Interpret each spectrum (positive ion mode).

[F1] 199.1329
Abundant, over 20%	69.0698 [C5H9+] 74.0963 100.0754
Less abundant, 5 to 20%	55.0544 [C4H7+] 57.0700 [C4H9+] 67.0542 [C5H7+] 79.0541 [C6H7+] 81.0699 [C6H9+] 83.0852 [C6H11+] 93.0698 [C7H9+] 95.0853 [C7H11+] 107.0855 [C8H11+ loss of C3H8O3] 121.1011 [C9H13+ loss of C2H6O3] 135.1163 [C10H15+ loss of CH2O2 + H2O]
ID: Ion formula C11H19O3+; adduct and structure open. Retention time: 1.9 min.

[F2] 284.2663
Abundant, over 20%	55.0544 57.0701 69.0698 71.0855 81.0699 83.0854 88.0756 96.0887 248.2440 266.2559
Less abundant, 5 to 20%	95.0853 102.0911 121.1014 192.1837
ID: Tentative composition C18H35O2+. What was isolated is the M+1 isotope of that ion. Retention time: 1.9 min.

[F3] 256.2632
Abundant, over 20%	256.2629 [precursor]
Less abundant, 5 to 20%	57.0701 [C4H9+] 71.0854 [C5H11+] 88.0756 [C4H10NO+] 102.0911 [C5H12NO+] 220.2135
Low abundance, up to 5%	55.0544 [C4H7+] 67.0544 [C5H7+] 69.0698 [C5H9+] 74.0601 [C3H8NO+] 83.0854 [C6H11+] 107.0855 [C8H11+] 116.1069 [C6H14NO+] 238.2234
ID: Likely Palmitamide, CCCCCCCCCCCCCCCC(N)=O or a close isomer (C16H33NO, [M+H]+). Likely class: Fatty Acyls. Retention time: 1.9 min.
Possible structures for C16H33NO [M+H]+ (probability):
Palmitamide, CCCCCCCCCCCCCCCC(N)=O, p=0.84
not listed, p=0.16

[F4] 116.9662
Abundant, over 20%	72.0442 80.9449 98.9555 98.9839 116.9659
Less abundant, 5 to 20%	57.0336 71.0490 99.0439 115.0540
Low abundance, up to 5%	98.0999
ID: Likely inorganic or metal-containing ion. A better scan would help confirm this. Retention time: 1.9 min.

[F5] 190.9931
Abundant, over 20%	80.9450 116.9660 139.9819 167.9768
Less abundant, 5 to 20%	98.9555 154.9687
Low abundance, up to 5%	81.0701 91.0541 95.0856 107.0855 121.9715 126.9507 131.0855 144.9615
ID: Likely inorganic or metal-containing ion. Retention time: 2.0 min.

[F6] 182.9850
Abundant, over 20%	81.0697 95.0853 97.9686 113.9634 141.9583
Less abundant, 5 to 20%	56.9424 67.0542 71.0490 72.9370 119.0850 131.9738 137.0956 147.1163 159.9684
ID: Likely iron adduct ion: FeC5H7N2O2+. A better scan would help confirm this. Retention time: 2.0 min.

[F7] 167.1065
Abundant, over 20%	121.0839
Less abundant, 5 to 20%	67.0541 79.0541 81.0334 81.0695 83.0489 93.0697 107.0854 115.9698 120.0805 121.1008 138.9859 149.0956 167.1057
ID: Losses from the precursor: CH2O2 to 121.1008, C2H4O2 to 107.0854. By mass alone: 149.0956 C10H13O+, 121.1008 C9H13+, 120.0805 C8H10N+, 107.0854 C8H11+, 93.0697 C7H9+, 83.0489 C5H7O+, 81.0695 C6H9+, 81.0334 C5H5O+, 79.0541 C6H7+, 67.0541 C5H7+. No confident formula. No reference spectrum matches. Retention time: 2.0 min.

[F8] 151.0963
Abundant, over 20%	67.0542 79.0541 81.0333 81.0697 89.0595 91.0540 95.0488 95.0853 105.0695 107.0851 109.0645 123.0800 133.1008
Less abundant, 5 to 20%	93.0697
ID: Ion formula C6H15O4+; adduct and structure open. Some main peaks are unassigned, so the spectrum may be mixed. Retention time: 2.1 min.

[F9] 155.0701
Abundant, over 20%	67.0542 [C5H7+ loss of C3H4O3] 81.0697 [C6H9+ loss of C2H2O3] 109.1009
Less abundant, 5 to 20%	55.0544 [C4H7+] 57.0336 [C3H5O+ loss of C5H6O2] 71.0490 [C4H7O+ loss of C4H4O2] 72.9369 83.0854 [C6H11+ loss of C2O3] 91.0540 [C7H7+ loss of CH2O2 + H2O] 95.0489 [C6H7O+ loss of C2H4O2] 95.0852 109.0645 [C7H9O+ loss of CH2O2] 113.9635 137.0957
ID: Likely formula C8H10O3 ([M+H]+, ion C8H11O3+). Retention time: 2.1 min.

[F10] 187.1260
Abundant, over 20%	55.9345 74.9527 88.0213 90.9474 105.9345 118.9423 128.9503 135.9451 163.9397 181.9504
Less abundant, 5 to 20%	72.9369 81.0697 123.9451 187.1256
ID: Likely inorganic or metal-containing ion. Retention time: 2.1 min.

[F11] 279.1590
Abundant, over 20%	81.0698 [C6H9+] 149.0231 [C8H5O3+]
Less abundant, 5 to 20%	57.0700 [C4H9+] 67.0543 [C5H7+] 93.0698 [C7H9+] 95.0853 [C7H11+] 109.1012 [C8H13+]
Low abundance, up to 5%	55.0545 107.0853 121.1010 [C9H13+] 123.1167 [C9H15+] 137.1322 [C10H17+] 205.0858 [C12H13O3+ loss of C4H10O] 243.2103
ID: Tentatively Dibutyl phthalate, CCCCOC(=O)c1ccccc1C(=O)OCCCC or a related isomer (C16H22O4, [M+H]+). Likely class: Benzene and substituted derivatives. Retention time: 2.2 min.
Possible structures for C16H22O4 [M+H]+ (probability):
Dibutyl phthalate, CCCCOC(=O)c1ccccc1C(=O)OCCCC, p=0.67
Diisobutyl phthalate, CC(C)COC(=O)c1ccccc1C(=O)OCC(C)C, p=0.06
not listed, p=0.27

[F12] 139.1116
Abundant, over 20%	55.0544 [C4H7+ loss of C5H8O] 57.0336 [C3H5O+ loss of C6H10] 67.0543 [C5H7+ loss of C4H8O] 69.0698 [C5H9+ loss of C4H6O] 79.0540 [C6H7+ loss of C3H8O] 79.9487 83.0489 [C5H7O+ loss of C4H8] 93.0697 [C7H9+ loss of C2H6O] 95.0488 [C6H7O+ loss of C3H8] 97.0645 [C6H9O+ loss of C3H6] 111.0800 [C7H11O+ loss of C2H4] 115.9697 121.0282 139.1115 [precursor]
ID: Ion formula C9H15O+; adduct and structure open. Retention time: 2.2 min.

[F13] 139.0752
Abundant, over 20%	55.0544 [C4H7+ loss of C4H4O2] 57.0336 [C3H5O+ loss of C5H6O] 67.0541 [C5H7+ loss of C3H4O2] 69.0697 [C5H9+ loss of C3H2O2] 79.0540 [C6H7+ loss of C2H4O2] 79.9487 83.0490 [C5H7O+ loss of C3H4O] 93.0697 [C7H9+ loss of CH2O2] 95.0489 [C6H7O+ loss of C2H4O] 95.0852 [C7H11+ loss of CO2] 97.0646 [C6H9O+ loss of C2H2O] 115.9699 121.0284 139.0750 [precursor]
ID: Ion formula C8H11O2+; adduct and structure open. Retention time: 2.2 min.

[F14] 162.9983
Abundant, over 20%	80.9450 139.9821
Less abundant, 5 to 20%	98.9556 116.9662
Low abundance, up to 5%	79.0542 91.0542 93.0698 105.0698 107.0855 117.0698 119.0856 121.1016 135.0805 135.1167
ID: Likely inorganic or metal-containing ion. Retention time: 2.3 min.

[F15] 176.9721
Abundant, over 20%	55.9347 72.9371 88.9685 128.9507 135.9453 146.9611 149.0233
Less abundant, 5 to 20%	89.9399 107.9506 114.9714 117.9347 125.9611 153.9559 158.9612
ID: Likely inorganic or metal-containing ion. Retention time: 2.3 min.

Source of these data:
Species: Mus musculus
Mass spectrometer: Q Exactive
Project: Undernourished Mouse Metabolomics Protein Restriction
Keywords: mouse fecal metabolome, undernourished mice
